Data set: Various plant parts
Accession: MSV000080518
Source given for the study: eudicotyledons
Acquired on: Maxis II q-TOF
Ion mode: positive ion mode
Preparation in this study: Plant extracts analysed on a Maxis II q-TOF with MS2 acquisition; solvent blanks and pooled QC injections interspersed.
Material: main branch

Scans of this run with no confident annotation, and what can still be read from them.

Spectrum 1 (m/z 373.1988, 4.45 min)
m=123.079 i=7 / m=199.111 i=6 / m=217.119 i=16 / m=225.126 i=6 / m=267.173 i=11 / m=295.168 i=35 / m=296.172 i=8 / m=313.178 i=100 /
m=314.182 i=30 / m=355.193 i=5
Losses from the precursor: C2H4O2 to 313.178. Ion formula probably C22H29O5+.

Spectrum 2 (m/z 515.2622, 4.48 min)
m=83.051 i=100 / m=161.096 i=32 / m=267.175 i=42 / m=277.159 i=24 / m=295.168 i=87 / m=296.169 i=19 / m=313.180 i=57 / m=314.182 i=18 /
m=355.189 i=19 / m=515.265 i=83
Ion formula probably C29H39O8+. Class: Prenol lipids.

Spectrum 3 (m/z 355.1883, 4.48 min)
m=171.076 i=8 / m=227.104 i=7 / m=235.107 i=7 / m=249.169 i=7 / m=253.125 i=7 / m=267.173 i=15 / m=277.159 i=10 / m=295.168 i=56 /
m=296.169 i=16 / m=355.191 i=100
Losses from the precursor: C2H4O2 to 295.168. Ion formula probably C20H28NaO4+. May be an in-source fragment.

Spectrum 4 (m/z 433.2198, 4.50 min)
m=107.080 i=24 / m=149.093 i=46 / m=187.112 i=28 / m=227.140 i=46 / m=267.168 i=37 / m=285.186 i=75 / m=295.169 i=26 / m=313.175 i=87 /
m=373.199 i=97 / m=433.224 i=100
Losses from the precursor: C2H4O2 to 373.199. C24H33O7+; most likely C24H32O7 as [M+H]+. No structure assigned. This scan alone may not settle the call.

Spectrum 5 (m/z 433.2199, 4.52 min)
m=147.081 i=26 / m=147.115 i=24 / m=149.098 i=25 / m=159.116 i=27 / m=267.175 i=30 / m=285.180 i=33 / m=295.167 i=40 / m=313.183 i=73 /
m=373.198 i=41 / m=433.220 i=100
Losses from the precursor: C2H4O2 to 373.198. Ion formula probably C24H33O7+.

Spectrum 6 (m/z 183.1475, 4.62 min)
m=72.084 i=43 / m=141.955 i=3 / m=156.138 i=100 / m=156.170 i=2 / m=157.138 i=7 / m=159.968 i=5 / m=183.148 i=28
Losses from the precursor: HCN to 156.138. C10H19N2O+; most likely C10H18N2O as [M+H]+. No structure assigned. This scan alone may not settle the call.
Structure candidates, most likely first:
- N-(1-cyano-2-methylpropyl)-3-methylbutanamide, CC(C)CC(=O)NC(C#N)C(C)C as [M+H]+ 0.07
- Valrocemide, CCCC(CCC)C(=O)NCC(N)=O as [M+H-H2O]+ 0.04
- N-(1-cyano-2-methylpropyl)-2,2-dimethylpropanamide, CC(C)C(C#N)NC(=O)C(C)(C)C as [M+H]+ 0.03
- other 0.86

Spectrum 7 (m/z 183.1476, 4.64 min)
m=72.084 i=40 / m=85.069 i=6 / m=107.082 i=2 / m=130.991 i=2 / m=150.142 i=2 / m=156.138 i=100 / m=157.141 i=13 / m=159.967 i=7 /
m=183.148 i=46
Losses from the precursor: HCN to 156.138. C10H19N2O+; most likely C10H18N2O as [M+H]+. No structure assigned. This scan alone may not settle the call.
Structure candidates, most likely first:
- N-(1-cyano-2-methylpropyl)-3-methylbutanamide, CC(C)CC(=O)NC(C#N)C(C)C as [M+H]+ 0.07
- Valrocemide, CCCC(CCC)C(=O)NCC(N)=O as [M+H-H2O]+ 0.04
- N-(1-cyano-2-methylpropyl)-2,2-dimethylpropanamide, CC(C)C(C#N)NC(=O)C(C)(C)C as [M+H]+ 0.03
- other 0.86

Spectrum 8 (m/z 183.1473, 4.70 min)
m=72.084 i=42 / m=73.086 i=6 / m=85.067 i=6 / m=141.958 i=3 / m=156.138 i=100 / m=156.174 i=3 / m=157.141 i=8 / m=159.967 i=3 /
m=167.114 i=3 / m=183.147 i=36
Losses from the precursor: HCN to 156.138. C10H19N2O+; most likely C10H18N2O as [M+H]+. No structure assigned. This scan alone may not settle the call.

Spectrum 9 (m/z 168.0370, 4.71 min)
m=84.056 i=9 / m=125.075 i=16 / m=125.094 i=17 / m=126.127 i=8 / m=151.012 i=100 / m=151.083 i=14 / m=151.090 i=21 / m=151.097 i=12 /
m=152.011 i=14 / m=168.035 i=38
Losses from the precursor: NH3 to 151.012. Tentative formulas, best first: C4H7N3NaO3+ (38% of fragment height). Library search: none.

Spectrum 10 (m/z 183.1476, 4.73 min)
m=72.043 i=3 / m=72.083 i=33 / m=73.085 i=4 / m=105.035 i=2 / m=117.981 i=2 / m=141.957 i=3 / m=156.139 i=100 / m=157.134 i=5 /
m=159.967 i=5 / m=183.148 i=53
C10H19N2O+; most likely C10H18N2O as [M+H]+. No structure assigned. This scan alone may not settle the call.
Structure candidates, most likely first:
- N-(1-cyano-2-methylpropyl)-3-methylbutanamide, CC(C)CC(=O)NC(C#N)C(C)C as [M+H]+ 0.07
- Valrocemide, CCCC(CCC)C(=O)NCC(N)=O as [M+H-H2O]+ 0.04
- N-(1-cyano-2-methylpropyl)-2,2-dimethylpropanamide, CC(C)C(C#N)NC(=O)C(C)(C)C as [M+H]+ 0.03
- other 0.86

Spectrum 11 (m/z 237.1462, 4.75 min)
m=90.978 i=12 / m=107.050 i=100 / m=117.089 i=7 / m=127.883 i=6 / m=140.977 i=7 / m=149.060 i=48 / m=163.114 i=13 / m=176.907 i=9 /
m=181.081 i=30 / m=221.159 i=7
C14H21O3+; most likely C14H20O3 as [M+H]+. No structure assigned. This scan alone may not settle the call.
Structure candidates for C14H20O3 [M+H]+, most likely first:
- methyl 3-[4-(2-methylpropoxy)phenyl]propanoate, COC(=O)CCc1ccc(OCC(C)C)cc1 0.07
- methyl 3-(3-tert-butyl-4-hydroxyphenyl)propanoate, COC(=O)CCc1ccc(O)c(C(C)(C)C)c1 0.05
- other 0.88

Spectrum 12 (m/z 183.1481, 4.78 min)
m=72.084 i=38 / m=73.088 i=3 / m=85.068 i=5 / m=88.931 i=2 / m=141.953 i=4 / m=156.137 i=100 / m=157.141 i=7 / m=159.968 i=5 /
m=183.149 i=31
Losses from the precursor: HCN to 156.137. C10H19N2O+; most likely C10H18N2O as [M+H]+. No structure assigned. This scan alone may not settle the call.
Structure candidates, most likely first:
- N-(1-cyano-2-methylpropyl)-3-methylbutanamide, CC(C)CC(=O)NC(C#N)C(C)C as [M+H]+ 0.07
- Valrocemide, CCCC(CCC)C(=O)NCC(N)=O as [M+H-H2O]+ 0.04
- N-(1-cyano-2-methylpropyl)-2,2-dimethylpropanamide, CC(C)C(C#N)NC(=O)C(C)(C)C as [M+H]+ 0.03
- other 0.86

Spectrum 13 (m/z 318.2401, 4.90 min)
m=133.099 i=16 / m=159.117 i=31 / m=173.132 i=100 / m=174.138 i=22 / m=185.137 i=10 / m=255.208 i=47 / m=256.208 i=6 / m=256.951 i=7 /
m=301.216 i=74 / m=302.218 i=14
Tentative formulas, best first: C20H32NO2+ (66% of fragment height). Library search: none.

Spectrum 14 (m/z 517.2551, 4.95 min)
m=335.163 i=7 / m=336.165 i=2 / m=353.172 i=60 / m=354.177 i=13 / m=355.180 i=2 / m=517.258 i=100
C30H38NaO6+; most likely C30H38O6 as [M+Na]+. No structure assigned. This ion alone may not settle the call.

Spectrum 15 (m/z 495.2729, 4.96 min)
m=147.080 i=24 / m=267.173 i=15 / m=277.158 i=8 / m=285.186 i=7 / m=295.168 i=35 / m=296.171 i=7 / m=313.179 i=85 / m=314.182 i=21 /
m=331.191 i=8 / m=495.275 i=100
Tentative formulas, best first: C28H40NaO6+ (100% of fragment height). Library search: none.
